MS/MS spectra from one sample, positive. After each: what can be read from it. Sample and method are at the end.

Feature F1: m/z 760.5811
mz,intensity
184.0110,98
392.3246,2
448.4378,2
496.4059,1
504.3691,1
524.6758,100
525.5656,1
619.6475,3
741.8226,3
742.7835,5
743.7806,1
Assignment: Tentative composition C42H83NO8P+. This scan alone may not settle the call. Some main peaks are unassigned, so the spectrum may be mixed. It comes off at 66.1 min.

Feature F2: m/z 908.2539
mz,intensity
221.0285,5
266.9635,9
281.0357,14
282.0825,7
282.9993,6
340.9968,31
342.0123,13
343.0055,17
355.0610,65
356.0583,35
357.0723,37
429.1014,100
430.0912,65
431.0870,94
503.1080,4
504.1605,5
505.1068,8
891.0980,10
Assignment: Likely siloxane background ion. This scan alone may not settle the call. It comes off at 66.4 min.

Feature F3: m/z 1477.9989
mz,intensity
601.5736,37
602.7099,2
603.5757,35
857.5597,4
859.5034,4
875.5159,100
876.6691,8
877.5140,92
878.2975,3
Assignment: Tentative composition C81H148NaO17P2+. This scan alone may not settle the call. Some main peaks are unassigned, so the spectrum may be mixed. It comes off at 66.8 min.

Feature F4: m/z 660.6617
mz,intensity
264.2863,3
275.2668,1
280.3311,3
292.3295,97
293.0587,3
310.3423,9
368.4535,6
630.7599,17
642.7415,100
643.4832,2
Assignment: Composition C44H86NO2+; not identified further. This scan alone may not settle the call. Some main peaks are unassigned, so the spectrum may be mixed. It comes off at 67.0 min.

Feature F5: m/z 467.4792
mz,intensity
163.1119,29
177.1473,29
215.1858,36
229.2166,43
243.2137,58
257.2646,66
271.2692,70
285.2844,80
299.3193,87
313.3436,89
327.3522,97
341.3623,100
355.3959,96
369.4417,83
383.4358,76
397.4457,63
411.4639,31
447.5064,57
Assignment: Tentative composition C31H63O2+. This scan alone may not settle the call. Some main peaks are unassigned, so the spectrum may be mixed. It comes off at 66.7 min.

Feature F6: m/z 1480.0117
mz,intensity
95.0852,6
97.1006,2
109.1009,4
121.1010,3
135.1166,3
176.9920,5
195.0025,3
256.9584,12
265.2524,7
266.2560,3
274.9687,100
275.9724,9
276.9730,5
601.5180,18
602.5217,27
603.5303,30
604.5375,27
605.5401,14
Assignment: Tentative composition C81H148NaO17P2+. What was isolated is the M+2 isotope of that ion. It comes off at 66.9 min.

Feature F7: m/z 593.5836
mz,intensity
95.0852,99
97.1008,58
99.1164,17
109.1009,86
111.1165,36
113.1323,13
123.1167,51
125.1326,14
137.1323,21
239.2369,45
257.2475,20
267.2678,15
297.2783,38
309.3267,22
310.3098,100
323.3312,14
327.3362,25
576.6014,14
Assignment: Tentative composition C39H77O3+. This scan alone may not settle the call. It comes off at 66.9 min.
Assigned peaks: 95.0852: C7H11+; 97.1008: C7H13+; 99.1164: C7H15+; 109.1009: C8H13+; 111.1165: C8H15+; 113.1323: C8H17+; 123.1167: C9H15+; 125.1326: C9H17+; 137.1323: C10H17+; 239.2369: C16H31O+; 257.2475: C16H33O2+; 267.2678: C18H35O+; 297.2783: C19H37O2+; 323.3312: C22H43O+

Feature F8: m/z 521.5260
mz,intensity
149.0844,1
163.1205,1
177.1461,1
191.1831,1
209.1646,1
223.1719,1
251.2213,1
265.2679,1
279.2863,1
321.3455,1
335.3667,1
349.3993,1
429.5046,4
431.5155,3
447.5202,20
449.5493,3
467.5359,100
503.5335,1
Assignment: Likely inorganic or metal-containing ion. This scan alone may not settle the call. It comes off at 66.7 min.

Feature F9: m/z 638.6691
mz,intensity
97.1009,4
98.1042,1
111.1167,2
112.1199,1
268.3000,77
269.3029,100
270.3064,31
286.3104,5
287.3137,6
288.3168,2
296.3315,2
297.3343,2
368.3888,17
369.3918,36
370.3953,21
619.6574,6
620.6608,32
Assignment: Tentative composition C42H86NO2+. What was isolated is the M+2 isotope of that ion. It comes off at 67.0 min.

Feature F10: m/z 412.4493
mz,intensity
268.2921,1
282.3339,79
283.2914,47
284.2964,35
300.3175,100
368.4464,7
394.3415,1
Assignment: Tentative composition C27H58NO+. This scan alone may not settle the call. Some main peaks are unassigned, so the spectrum may be mixed. It comes off at 66.9 min.

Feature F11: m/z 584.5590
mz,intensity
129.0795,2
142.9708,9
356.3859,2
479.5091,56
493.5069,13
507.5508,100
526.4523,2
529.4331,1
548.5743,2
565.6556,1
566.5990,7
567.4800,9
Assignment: [M+NH4]+ of C36H70O4; a weak lead is FAHFA 36:0, CCCCCCCCCCCCCCCCCC(=O)OC(CCCCCCCCC)CCCCCCCC(=O)O or something close to it. This scan alone may not settle the call. It comes off at 67.3 min.
Assigned peaks: 507.5508: C35H71O+ (CH3NO3 lost)

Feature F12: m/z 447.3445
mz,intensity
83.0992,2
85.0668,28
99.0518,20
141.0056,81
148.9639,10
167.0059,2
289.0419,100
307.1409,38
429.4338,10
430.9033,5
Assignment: Tentative composition C28H47O4+. Some main peaks are unassigned, so the spectrum may be mixed. It comes off at 66.6 min.

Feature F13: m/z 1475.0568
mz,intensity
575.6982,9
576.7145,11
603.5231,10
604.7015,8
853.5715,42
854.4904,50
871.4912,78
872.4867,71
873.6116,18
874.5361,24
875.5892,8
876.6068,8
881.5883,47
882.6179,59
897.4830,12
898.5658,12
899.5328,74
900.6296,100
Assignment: Tentative composition C81H152NO17P2+. What was isolated is the M+2 isotope of that ion. It comes off at 66.8 min.

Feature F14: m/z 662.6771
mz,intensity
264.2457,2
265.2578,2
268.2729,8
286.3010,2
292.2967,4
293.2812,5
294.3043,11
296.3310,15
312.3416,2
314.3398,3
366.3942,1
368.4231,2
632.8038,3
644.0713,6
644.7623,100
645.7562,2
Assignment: Composition C44H88NO2+; not identified further. This scan alone may not settle the call. Some main peaks are unassigned, so the spectrum may be mixed. It comes off at 67.1 min.

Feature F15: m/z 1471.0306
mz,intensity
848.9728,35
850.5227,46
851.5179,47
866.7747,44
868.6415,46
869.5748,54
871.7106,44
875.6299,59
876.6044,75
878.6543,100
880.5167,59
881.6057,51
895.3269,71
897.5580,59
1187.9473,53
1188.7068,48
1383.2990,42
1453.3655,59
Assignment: Tentative composition C81H150NO17P2+. Some main peaks are unassigned, so the spectrum may be mixed. It comes off at 67.2 min.

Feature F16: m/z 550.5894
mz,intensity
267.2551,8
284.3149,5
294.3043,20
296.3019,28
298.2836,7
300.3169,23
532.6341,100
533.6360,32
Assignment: Composition C37H76NO+; not identified further. This scan alone may not settle the call. It comes off at 67.3 min.

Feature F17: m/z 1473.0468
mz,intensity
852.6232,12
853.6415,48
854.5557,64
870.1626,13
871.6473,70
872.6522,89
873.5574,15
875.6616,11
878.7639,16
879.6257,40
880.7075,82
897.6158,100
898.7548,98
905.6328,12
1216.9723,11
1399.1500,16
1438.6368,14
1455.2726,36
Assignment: Tentative composition C81H152NO17P2+. Some main peaks are unassigned, so the spectrum may be mixed. It comes off at 67.1 min.

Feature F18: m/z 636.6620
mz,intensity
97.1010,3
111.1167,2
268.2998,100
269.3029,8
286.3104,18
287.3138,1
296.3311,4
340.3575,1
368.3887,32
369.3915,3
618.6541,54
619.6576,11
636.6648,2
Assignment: [M+H]+ of C42H85NO2; a weak lead is N-[(2S,3R)-3-hydroxyoctadecan-2-yl]tetracosanamide, CCCCCCCCCCCCCCCCCCCCCCCC(=O)NC(C)C(O)CCCCCCCCCCCCCCC or something close to it. It comes off at 66.9 min.
Chance of each structure for C42H85NO2 [M+H]+: N-[(2S,3R)-3-hydroxyoctadecan-2-yl]tetracosanamide, CCCCCCCCCCCCCCCCCCCCCCCC(=O)NC(C)C(O)CCCCCCCCCCCCCCC, p=0.52; N-(1-hydroxyoctadecan-2-yl)tetracosanamide, CCCCCCCCCCCCCCCCCCCCCCCC(=O)NC(CO)CCCCCCCCCCCCCCCC, p=0.05; something else, p=0.43
Assigned peaks: 268.2998: C18H38N+; 286.3104: C18H40NO+; 296.3311: C20H42N+; 368.3887: C24H50NO+; 618.6541: C42H84NO+ (H2O lost); 636.6648: C42H86NO2+ precursor

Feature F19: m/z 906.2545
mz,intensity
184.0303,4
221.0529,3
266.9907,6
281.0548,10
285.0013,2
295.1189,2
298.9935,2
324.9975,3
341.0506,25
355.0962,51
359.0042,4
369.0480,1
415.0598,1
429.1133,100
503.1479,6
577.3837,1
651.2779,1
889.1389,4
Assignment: Likely siloxane background ion. This scan alone may not settle the call. It comes off at 66.4 min.

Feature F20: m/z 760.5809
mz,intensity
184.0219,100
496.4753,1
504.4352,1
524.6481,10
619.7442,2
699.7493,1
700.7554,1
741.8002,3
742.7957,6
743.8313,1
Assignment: Tentative composition C42H83NO8P+. This scan alone may not settle the call. It comes off at 67.2 min.

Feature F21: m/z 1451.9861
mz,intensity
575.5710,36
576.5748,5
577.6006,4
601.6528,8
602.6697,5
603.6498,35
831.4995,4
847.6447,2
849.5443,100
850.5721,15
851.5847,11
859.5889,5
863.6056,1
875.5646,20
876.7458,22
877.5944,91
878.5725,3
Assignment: Tentative composition C79H146NaO17P2+. This scan alone may not settle the call. Some main peaks are unassigned, so the spectrum may be mixed. It comes off at 66.7 min.

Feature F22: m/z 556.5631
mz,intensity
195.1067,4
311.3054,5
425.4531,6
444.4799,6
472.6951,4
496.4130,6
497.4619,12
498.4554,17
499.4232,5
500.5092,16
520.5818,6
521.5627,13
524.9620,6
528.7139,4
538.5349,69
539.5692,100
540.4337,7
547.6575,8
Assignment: Tentative composition C35H74NO3+. It comes off at 66.7 min.

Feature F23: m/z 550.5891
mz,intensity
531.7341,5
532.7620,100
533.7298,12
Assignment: Composition C37H76NO+; not identified further. This scan alone may not settle the call. It comes off at 66.2 min.

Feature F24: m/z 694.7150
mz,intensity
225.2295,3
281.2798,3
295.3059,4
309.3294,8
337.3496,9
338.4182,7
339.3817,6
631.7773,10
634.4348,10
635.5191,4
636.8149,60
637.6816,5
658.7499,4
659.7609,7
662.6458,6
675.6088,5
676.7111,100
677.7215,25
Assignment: Likely inorganic or metal-containing ion. It comes off at 67.0 min.

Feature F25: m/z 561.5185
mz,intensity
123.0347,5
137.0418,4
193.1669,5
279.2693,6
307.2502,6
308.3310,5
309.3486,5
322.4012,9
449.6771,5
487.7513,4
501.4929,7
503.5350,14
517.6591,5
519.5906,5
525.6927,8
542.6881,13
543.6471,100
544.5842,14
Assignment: Tentative composition C35H70NaO3+. This ion alone may not settle the call. It comes off at 66.8 min.

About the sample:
Sample origin: Homo sapiens
Instrument: LTQ Orbitrap Velos
Study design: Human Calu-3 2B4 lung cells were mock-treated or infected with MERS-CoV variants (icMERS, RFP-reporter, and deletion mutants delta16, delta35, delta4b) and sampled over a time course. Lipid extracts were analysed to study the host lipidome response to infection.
Time: 18 hours
Treatment: MERS-CoV delta16 mutant infection
Material: Calu-3 2B4 cells
Method: lipidomics, positive mode
Title: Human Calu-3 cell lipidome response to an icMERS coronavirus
